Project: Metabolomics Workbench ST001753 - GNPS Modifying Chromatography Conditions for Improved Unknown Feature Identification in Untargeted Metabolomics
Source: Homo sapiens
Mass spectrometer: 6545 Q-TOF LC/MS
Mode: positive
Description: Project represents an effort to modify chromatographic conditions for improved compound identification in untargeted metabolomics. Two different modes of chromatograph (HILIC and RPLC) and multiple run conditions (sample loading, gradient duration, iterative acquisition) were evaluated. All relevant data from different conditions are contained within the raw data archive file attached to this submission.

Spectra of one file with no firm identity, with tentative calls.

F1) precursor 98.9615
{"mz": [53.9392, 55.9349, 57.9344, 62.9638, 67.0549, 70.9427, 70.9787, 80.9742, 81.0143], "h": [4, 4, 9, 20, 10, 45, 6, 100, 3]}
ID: Reads as inorganic or metal-containing ion. Confidence 0.80.

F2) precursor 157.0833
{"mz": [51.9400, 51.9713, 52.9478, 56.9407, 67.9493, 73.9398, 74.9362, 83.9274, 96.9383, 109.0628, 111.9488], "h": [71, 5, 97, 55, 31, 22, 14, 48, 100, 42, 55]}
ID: Reads as inorganic or metal-containing ion. Confidence 0.80.

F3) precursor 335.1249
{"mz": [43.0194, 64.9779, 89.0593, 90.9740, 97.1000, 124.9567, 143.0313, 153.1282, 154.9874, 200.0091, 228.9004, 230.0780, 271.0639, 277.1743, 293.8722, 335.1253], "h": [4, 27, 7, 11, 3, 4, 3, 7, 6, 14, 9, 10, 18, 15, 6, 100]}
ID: Small ions: 97.1000 C7H13+, 89.0593 C4H9O2+.
